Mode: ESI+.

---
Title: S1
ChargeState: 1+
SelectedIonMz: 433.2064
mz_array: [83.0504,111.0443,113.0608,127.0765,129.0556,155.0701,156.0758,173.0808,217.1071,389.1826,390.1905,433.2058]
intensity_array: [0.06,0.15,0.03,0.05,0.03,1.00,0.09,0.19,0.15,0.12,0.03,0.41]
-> Tentatively 1,4,7,14,17,20-hexaoxacyclohexacosane-8,13,21,26-tetrone, O=C1CCCCC(=O)OCCOCCOC(=O)CCCCC(=O)OCCOCCO1 or a related isomer (C20H32O10, [M+H]+). RT 29 s.
Peaks: 433.2058 = C20H33O10+ (precursor) | 217.1071 = C10H17O5+ | 173.0808 = C8H13O4+ | 155.0701 = C8H11O3+ | 111.0443 = C6H7O2+
Chance of each structure for C20H32O10 [M+H]+: 0.39 1,4,7,14,17,20-hexaoxacyclohexacosane-8,13,21,26-tetrone, O=C1CCCCC(=O)OCCOCCOC(=O)CCCCC(=O)OCCOCCO1 | 0.61 other

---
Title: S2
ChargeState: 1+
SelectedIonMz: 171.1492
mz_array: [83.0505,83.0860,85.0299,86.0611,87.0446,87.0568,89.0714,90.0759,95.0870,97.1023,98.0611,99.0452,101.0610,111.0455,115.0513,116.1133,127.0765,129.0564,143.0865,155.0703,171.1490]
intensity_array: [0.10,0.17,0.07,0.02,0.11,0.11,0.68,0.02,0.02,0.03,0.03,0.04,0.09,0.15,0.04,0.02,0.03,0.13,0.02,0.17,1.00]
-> C9H19N2O+; most likely C9H18N2O as [M+H]+. No structure assigned. RT 29 s.

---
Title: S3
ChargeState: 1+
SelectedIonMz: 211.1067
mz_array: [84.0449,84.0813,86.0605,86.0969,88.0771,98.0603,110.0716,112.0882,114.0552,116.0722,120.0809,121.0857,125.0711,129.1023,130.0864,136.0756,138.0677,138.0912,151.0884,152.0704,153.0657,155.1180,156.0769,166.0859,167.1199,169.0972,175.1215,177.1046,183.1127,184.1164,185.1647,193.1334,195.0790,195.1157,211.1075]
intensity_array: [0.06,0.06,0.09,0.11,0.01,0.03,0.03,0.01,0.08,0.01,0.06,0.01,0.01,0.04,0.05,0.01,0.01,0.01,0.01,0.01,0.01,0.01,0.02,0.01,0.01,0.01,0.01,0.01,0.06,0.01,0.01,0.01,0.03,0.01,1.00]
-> Best ion formula, uncertain: C10H15N2O3+. A better scan would help confirm this. RT 30 s.
Peaks: 211.1075 = C10H15N2O3+ (precursor) | 183.1127 = C9H15N2O2+ | 169.0972 = C8H13N2O2+ | 166.0859 = C9H12NO2+ | 155.1180 = C8H15N2O+ | 153.0657 = C7H9N2O2+ | 152.0704 = C8H10NO2+ | 138.0912 = C8H12NO+ | 136.0756 = C8H10NO+ | 130.0864 = C6H12NO2+ | 129.1023 = C6H13N2O+ | 125.0711 = C6H9N2O+ | 120.0809 = C8H10N+ | 114.0552 = C5H8NO2+ | 98.0603 = C5H8NO+ | 86.0969 = C5H12N+ | 86.0605 = C4H8NO+ | 84.0813 = C5H10N+ | 84.0449 = C4H6NO+
Chance of each structure for C10H14N2O3 [M+H]+: 0.19 Cyclic-Pro-hyp, O=C1C2CC(O)CN2C(=O)C2CCCN12 | 0.81 other

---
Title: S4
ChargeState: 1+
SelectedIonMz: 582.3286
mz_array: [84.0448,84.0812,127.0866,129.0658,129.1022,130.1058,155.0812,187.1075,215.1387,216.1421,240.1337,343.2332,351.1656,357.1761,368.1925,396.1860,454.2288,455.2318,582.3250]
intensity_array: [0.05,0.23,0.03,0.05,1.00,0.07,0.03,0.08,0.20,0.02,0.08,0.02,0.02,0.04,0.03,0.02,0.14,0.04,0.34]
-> Small ions: 129.1022 C6H13N2O+, 84.0812 C5H10N+. Formula: undetermined. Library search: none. RT 34 s.

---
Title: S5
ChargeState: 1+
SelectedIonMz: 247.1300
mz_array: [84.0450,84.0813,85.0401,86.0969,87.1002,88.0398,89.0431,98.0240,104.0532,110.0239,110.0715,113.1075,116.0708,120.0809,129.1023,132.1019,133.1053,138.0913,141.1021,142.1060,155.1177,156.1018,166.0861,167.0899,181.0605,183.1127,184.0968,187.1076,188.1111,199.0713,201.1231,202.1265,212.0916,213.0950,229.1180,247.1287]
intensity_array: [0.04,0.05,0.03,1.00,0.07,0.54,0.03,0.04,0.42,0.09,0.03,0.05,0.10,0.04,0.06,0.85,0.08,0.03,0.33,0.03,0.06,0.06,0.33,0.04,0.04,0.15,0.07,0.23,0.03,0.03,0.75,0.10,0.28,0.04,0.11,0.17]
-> C10H19N2O5+; most likely C10H18N2O5 as [M+H]+. No structure assigned. Likely class: Carboxylic acids and derivatives. RT 40 s.
Peaks: 247.1287 = C10H19N2O5+ (precursor) | 229.1180 = C10H17N2O4+ | 212.0916 = C10H14NO4+ | 201.1231 = C9H17N2O3+ | 187.1076 = C8H15N2O3+ | 184.0968 = C9H14NO3+ | 183.1127 = C9H15N2O2+ | 166.0861 = C9H12NO2+ | 156.1018 = C8H14NO2+ | 155.1177 = C8H15N2O+ | 141.1021 = C7H13N2O+ | 132.1019 = C6H14NO2+ | 129.1023 = C6H13N2O+ | 116.0708 = C5H10NO2+ | 113.1075 = C6H13N2+ | 110.0239 = C5H4NO2+ | 88.0398 = C3H6NO2+ | 86.0969 = C5H12N+ | 84.0813 = C5H10N+
Chance of each structure for C10H18N2O5 [M+H]+: 0.30 aspartylleucine, CC(C)CC(NC(=O)C(N)CC(=O)O)C(=O)O | 0.23 Asp-Ile, CCC(C)C(NC(=O)C(N)CC(=O)O)C(=O)O | 0.47 other

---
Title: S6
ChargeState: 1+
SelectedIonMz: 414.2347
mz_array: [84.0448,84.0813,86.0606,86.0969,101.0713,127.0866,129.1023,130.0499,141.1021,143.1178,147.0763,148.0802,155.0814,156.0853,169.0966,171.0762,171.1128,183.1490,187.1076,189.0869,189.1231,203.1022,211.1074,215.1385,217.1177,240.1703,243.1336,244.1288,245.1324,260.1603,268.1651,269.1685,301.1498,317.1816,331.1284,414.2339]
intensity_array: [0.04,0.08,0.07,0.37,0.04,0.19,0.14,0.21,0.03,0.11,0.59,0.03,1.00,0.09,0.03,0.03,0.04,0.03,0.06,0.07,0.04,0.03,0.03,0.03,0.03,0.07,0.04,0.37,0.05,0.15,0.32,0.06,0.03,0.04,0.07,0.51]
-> Tentatively CC(C)CC(NC(=O)CNC(=O)C1CCCN1)C(=O)NC(CCC(N)=O)C(=O)O or a related isomer (C18H31N5O6, [M+H]+). Likely class: Polypeptides. RT 42 s.
Peaks: 414.2339 = C18H32N5O6+ (precursor) | 268.1651 = C13H22N3O3+ | 260.1603 = C11H22N3O4+ | 244.1288 = C10H18N3O4+ | 240.1703 = C12H22N3O2+ | 189.0869 = C7H13N2O4+ | 187.1076 = C8H15N2O3+ | 155.0814 = C7H11N2O2+ | 147.0763 = C5H11N2O3+ | 143.1178 = C7H15N2O+ | 130.0499 = C5H8NO3+ | 129.1023 = C6H13N2O+ | 127.0866 = C6H11N2O+ | 86.0969 = C5H12N+ | 86.0606 = C4H8NO+ | 84.0813 = C5H10N+ | 84.0448 = C4H6NO+
Chance of each structure for C18H31N5O6 [M+H]+: 0.23 CC(C)CC(NC(=O)CNC(=O)C1CCCN1)C(=O)NC(CCC(N)=O)C(=O)O | 0.04 CCC(C)C(NC(=O)CNC(=O)C1CCCN1)C(=O)NC(CCC(N)=O)C(=O)O (in silico) | 0.73 other

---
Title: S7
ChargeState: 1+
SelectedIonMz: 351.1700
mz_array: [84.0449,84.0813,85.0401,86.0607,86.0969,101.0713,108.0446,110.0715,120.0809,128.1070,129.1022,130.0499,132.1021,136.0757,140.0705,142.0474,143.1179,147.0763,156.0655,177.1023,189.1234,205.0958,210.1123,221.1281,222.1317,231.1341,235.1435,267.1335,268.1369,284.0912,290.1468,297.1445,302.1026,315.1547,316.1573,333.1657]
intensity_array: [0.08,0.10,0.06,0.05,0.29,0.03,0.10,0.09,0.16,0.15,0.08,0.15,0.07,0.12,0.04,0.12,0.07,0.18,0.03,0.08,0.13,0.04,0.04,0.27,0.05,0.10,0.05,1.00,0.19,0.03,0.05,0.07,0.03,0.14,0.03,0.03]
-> Small ions: 147.0763 C5H11N2O3+, 143.1179 C7H15N2O+, 136.0757 C8H10NO+, 132.1021 C6H14NO2+, 130.0499 C5H8NO3+, 129.1022 C6H13N2O+, 128.1070 C7H14NO+, 120.0809 C8H10N+, 110.0715 C5H8N3+, 108.0446 C6H6NO+, 86.0969 C5H12N+, 85.0401 C3H5N2O+, 84.0813 C5H10N+, 84.0449 C4H6NO+. Formula: undetermined. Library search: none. RT 43 s.

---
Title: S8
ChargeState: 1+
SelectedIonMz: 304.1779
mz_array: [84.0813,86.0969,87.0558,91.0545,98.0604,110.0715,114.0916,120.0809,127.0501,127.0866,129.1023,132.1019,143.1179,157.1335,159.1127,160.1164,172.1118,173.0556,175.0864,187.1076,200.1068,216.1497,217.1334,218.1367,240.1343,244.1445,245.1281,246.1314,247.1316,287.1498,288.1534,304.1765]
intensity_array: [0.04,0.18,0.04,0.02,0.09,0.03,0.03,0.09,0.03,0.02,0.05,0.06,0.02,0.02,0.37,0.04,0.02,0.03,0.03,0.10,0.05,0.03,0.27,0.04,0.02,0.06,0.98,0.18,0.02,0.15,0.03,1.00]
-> Likely N=C(N)NCCCC1NC(=O)C(Cc2ccccc2)NC1=O or a close isomer (C15H21N5O2, [M+H]+). Likely class: Carboxylic acids and derivatives. RT 47 s.
Peaks: 304.1765 = C15H22N5O2+ (precursor) | 287.1498 = C15H19N4O2+ | 245.1281 = C14H17N2O2+ | 244.1445 = C14H18N3O+ | 217.1334 = C13H17N2O+ | 200.1068 = C13H14NO+ | 159.1127 = C7H15N2O2+ | 132.1019 = C6H14NO2+ | 129.1023 = C6H13N2O+ | 120.0809 = C8H10N+ | 98.0604 = C5H8NO+ | 86.0969 = C5H12N+ | 84.0813 = C5H10N+
Chance of each structure for C15H21N5O2 [M+H]+: 0.74 N=C(N)NCCCC1NC(=O)C(Cc2ccccc2)NC1=O | 0.26 other

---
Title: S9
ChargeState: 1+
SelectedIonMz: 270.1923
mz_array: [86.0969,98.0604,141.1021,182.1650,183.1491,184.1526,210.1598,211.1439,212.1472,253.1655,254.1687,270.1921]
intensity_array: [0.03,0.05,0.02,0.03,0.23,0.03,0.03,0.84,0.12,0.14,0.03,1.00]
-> Tentatively cyclo(L-Leu-Arg), CC(C)CC1NC(=O)C(CCCNC(=N)N)NC1=O or a related isomer (C12H23N5O2, [M+H]+). Likely class: Carboxylic acids and derivatives. RT 48 s.
Peaks: 270.1921 = C12H24N5O2+ (precursor) | 253.1655 = C12H21N4O2+ | 211.1439 = C11H19N2O2+ | 183.1491 = C10H19N2O+ | 98.0604 = C5H8NO+
Chance of each structure for C12H23N5O2 [M+H]+: 0.36 cyclo(L-Leu-Arg), CC(C)CC1NC(=O)C(CCCNC(=N)N)NC1=O | 0.08 CCC(C)C1NC(=O)C(CCCNC(=N)N)NC1=O (in silico) | 0.56 other

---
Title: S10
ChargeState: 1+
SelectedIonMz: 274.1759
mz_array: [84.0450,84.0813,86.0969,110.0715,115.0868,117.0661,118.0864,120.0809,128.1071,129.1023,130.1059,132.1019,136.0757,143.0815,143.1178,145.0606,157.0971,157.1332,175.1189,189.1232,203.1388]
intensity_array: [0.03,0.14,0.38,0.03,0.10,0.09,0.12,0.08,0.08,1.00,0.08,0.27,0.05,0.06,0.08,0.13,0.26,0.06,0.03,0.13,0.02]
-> C12H24N3O4+; most likely C12H23N3O4 as [M+H]+. No structure assigned. A better scan would help confirm this. RT 48 s.
Peaks: 189.1232 = C8H17N2O3+ | 157.1332 = C8H17N2O+ | 157.0971 = C7H13N2O2+ | 145.0606 = C5H9N2O3+ | 143.1178 = C7H15N2O+ | 143.0815 = C6H11N2O2+ | 136.0757 = C8H10NO+ | 132.1019 = C6H14NO2+ | 129.1023 = C6H13N2O+ | 128.1071 = C7H14NO+ | 120.0809 = C8H10N+ | 118.0864 = C5H12NO2+ | 117.0661 = C4H9N2O2+ | 115.0868 = C5H11N2O+ | 86.0969 = C5H12N+ | 84.0813 = C5H10N+
Chance of each structure for C12H23N3O4 [M+H]+: 0.14 Ala-Ala-Leu, CC(C)CC(NC(=O)C(C)NC(=O)C(C)N)C(=O)O | 0.10 Ala-Ala-Ile, CCC(C)C(NC(=O)C(C)NC(=O)C(C)N)C(=O)O | 0.76 other

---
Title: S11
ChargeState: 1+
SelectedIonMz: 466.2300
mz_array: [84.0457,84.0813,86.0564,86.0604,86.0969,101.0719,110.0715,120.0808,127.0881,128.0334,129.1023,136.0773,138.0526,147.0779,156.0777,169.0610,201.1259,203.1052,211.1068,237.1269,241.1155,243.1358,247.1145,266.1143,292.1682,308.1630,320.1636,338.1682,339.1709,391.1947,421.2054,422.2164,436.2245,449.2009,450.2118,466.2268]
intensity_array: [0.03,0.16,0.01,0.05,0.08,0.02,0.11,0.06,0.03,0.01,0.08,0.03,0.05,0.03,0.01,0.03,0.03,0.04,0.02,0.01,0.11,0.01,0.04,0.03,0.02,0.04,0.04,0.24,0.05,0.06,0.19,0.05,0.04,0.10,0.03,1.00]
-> Small ions: 169.0610 C7H9N2O3+, 129.1023 C6H13N2O+, 120.0808 C8H10N+, 110.0715 C5H8N3+, 86.0969 C5H12N+, 86.0604 C4H8NO+, 84.0813 C5H10N+. Formula: undetermined. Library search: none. RT 49 s.

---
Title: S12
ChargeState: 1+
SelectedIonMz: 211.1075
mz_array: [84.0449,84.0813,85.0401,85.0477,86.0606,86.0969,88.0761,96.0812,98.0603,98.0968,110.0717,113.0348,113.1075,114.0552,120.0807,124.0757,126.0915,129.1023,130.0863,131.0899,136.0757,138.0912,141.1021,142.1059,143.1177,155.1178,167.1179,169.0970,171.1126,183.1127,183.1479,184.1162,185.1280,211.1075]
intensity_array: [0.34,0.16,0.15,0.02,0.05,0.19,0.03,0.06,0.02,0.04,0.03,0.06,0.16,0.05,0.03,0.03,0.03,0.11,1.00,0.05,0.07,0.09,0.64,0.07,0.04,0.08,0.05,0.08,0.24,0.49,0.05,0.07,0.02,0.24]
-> Best ion formula, uncertain: C10H15N2O3+. Likely class: Carboxylic acids and derivatives. RT 50 s.
Peaks: 211.1075 = C10H15N2O3+ (precursor) | 183.1127 = C9H15N2O2+ | 169.0970 = C8H13N2O2+ | 167.1179 = C9H15N2O+ | 155.1178 = C8H15N2O+ | 141.1021 = C7H13N2O+ | 138.0912 = C8H12NO+ | 136.0757 = C8H10NO+ | 130.0863 = C6H12NO2+ | 129.1023 = C6H13N2O+ | 114.0552 = C5H8NO2+ | 113.1075 = C6H13N2+ | 113.0348 = C4H5N2O2+ | 96.0812 = C6H10N+ | 86.0969 = C5H12N+ | 86.0606 = C4H8NO+ | 85.0401 = C3H5N2O+ | 84.0813 = C5H10N+ | 84.0449 = C4H6NO+

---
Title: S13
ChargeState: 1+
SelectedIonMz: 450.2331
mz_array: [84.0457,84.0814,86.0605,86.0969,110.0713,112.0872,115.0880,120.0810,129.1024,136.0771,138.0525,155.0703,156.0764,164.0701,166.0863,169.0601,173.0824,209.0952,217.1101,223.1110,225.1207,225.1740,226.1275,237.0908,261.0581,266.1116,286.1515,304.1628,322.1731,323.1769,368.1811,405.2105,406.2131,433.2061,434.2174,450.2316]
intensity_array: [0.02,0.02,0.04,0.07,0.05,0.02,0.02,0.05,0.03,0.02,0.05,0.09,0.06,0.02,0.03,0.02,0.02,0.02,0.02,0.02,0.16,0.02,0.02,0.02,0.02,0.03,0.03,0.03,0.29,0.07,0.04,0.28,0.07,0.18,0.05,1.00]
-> C19H33N5NaO6+; most likely C19H33N5O6 as [M+Na]+. No structure assigned. A better scan would help confirm this. RT 53 s.
Peaks: 450.2316 = C19H33N5NaO6+ (precursor) | 433.2061 = C19H30N4NaO6+ | 405.2105 = C18H30N4NaO5+ | 368.1811 = C17H26N3O6+ | 304.1628 = C14H23N3NaO3+ | 286.1515 = C11H20N5O4+ | 266.1116 = C10H17N3NaO4+ | 237.0908 = C16H13O2+ | 225.1207 = C9H18N2NaO3+ | 223.1110 = C16H15O+ | 209.0952 = C15H13O+ | 173.0824 = C9H9N4+ | 169.0601 = C7H9N2O3+ | 166.0863 = C9H12NO2+ | 164.0701 = C9H10NO2+ | 156.0764 = C6H10N3O2+ | 155.0703 = C8H11O3+ | 138.0525 = C5H9NNaO2+ | 129.1024 = C6H13N2O+ | 120.0810 = C8H10N+ | 112.0872 = C5H10N3+ | 110.0713 = C5H8N3+ | 86.0969 = C5H12N+ | 86.0605 = C4H8NO+ | 84.0814 = C5H10N+

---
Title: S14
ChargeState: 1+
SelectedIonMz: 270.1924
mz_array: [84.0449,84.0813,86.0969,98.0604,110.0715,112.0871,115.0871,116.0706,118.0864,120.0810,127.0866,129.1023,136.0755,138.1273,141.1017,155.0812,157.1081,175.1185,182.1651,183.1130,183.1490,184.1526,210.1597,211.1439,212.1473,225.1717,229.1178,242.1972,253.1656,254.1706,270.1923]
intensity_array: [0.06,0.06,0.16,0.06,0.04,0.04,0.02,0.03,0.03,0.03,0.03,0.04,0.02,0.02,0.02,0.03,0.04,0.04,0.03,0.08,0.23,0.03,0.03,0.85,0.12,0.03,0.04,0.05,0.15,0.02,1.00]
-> Tentatively cyclo(L-Leu-Arg), CC(C)CC1NC(=O)C(CCCNC(=N)N)NC1=O or a related isomer (C12H23N5O2, [M+H]+). Likely class: Carboxylic acids and derivatives. RT 54 s.
Peaks: 270.1923 = C12H24N5O2+ (precursor) | 253.1656 = C12H21N4O2+ | 242.1972 = C11H24N5O+ | 211.1439 = C11H19N2O2+ | 210.1597 = C11H20N3O+ | 183.1490 = C10H19N2O+ | 183.1130 = C9H15N2O2+ | 175.1185 = C6H15N4O2+ | 157.1081 = C6H13N4O+ | 129.1023 = C6H13N2O+ | 116.0706 = C5H10NO2+ | 112.0871 = C5H10N3+ | 110.0715 = C5H8N3+ | 98.0604 = C5H8NO+ | 86.0969 = C5H12N+ | 84.0813 = C5H10N+ | 84.0449 = C4H6NO+
Chance of each structure for C12H23N5O2 [M+H]+: 0.36 cyclo(L-Leu-Arg), CC(C)CC1NC(=O)C(CCCNC(=N)N)NC1=O | 0.08 CCC(C)C1NC(=O)C(CCCNC(=N)N)NC1=O (in silico) | 0.56 other

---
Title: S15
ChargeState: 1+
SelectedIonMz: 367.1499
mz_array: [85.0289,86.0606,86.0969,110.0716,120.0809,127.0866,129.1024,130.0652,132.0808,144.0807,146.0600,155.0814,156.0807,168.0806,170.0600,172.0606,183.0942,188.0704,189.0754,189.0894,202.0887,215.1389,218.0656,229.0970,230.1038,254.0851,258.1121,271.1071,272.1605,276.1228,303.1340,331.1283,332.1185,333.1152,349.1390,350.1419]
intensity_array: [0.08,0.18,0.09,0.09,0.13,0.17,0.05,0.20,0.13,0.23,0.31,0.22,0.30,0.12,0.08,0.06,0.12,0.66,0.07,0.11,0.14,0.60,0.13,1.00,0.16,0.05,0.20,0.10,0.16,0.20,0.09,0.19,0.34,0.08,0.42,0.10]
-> Likely 1-beta-D-Glucopyranosyl-L-tryptophan, NC(Cc1cn(C2OC(CO)C(O)C(O)C2O)c2ccccc12)C(=O)O or a close isomer (C17H22N2O7, [M+H]+). RT 57 s.
Peaks: 349.1390 = C17H21N2O6+ | 331.1283 = C17H19N2O5+ | 303.1340 = C16H19N2O4+ | 276.1228 = C15H18NO4+ | 271.1071 = C15H15N2O3+ | 258.1121 = C15H16NO3+ | 229.0970 = C13H13N2O2+ | 218.0656 = C8H12NO6+ | 215.1389 = C10H19N2O3+ | 188.0704 = C11H10NO2+ | 172.0606 = C7H10NO4+ | 170.0600 = C11H8NO+ | 168.0806 = C12H10N+ | 156.0807 = C11H10N+ | 155.0814 = C7H11N2O2+ | 146.0600 = C9H8NO+ | 144.0807 = C10H10N+ | 132.0808 = C9H10N+ | 130.0652 = C9H8N+ | 129.1024 = C6H13N2O+ | 127.0866 = C6H11N2O+ | 120.0809 = C8H10N+ | 86.0969 = C5H12N+ | 86.0606 = C4H8NO+ | 85.0289 = C4H5O2+
Chance of each structure for C17H22N2O7 [M+H]+: 0.30 Tryptophan 2-C-mannoside, NC(Cc1c(C2OC(CO)C(O)C(O)C2O)[nH]c2ccccc12)C(=O)O | 0.22 1-beta-D-Glucopyranosyl-L-tryptophan, NC(Cc1cn(C2OC(CO)C(O)C(O)C2O)c2ccccc12)C(=O)O | 0.03 O=C(O)C1Cc2c([nH]c3ccccc23)C(C(O)C(O)C(O)C(O)CO)N1 | 0.45 other

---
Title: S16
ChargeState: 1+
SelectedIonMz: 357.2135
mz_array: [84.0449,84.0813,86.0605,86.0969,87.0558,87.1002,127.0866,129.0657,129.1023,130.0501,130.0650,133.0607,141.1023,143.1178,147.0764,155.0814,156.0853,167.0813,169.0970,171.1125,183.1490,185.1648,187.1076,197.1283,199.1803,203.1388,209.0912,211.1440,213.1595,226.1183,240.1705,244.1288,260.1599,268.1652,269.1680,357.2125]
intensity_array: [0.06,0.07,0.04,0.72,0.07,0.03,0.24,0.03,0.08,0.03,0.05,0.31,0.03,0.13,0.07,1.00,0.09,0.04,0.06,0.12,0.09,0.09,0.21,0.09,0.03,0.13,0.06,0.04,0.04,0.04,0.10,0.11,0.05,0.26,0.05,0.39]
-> C16H29N4O5+; most likely C16H28N4O5 as [M+H]+. No structure assigned. A better scan would help confirm this. RT 59 s.
Peaks: 357.2125 = C16H29N4O5+ (precursor) | 268.1652 = C13H22N3O3+ | 260.1599 = C11H22N3O4+ | 244.1288 = C10H18N3O4+ | 240.1705 = C12H22N3O2+ | 226.1183 = C10H16N3O3+ | 213.1595 = C11H21N2O2+ | 211.1440 = C11H19N2O2+ | 209.0912 = C10H13N2O3+ | 203.1388 = C9H19N2O3+ | 197.1283 = C10H17N2O2+ | 187.1076 = C8H15N2O3+ | 185.1648 = C10H21N2O+ | 183.1490 = C10H19N2O+ | 171.1125 = C8H15N2O2+ | 169.0970 = C8H13N2O2+ | 155.0814 = C7H11N2O2+ | 147.0764 = C5H11N2O3+ | 143.1178 = C7H15N2O+ | 133.0607 = C4H9N2O3+ | 130.0650 = C9H8N+ | 129.1023 = C6H13N2O+ | 127.0866 = C6H11N2O+ | 87.0558 = C3H7N2O+ | 86.0969 = C5H12N+ | 86.0605 = C4H8NO+ | 84.0813 = C5H10N+ | 84.0449 = C4H6NO+

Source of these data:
Acquired on: Q-Exactive
Preparation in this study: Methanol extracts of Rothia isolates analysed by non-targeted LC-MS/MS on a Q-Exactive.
Study design: Non-targeted LC-MS/MS profiling of methanol extracts from two Rothia isolates, with an agar blank, to look at their metabolites including valinomycin. The design compares two isolates.
This injection: run type: medium control; extract: methanol
Study: Rothia Isolates
Tags: Metabolic profile, Rothia, Valinomycin, non-targeted LC-MS/MS
Accession: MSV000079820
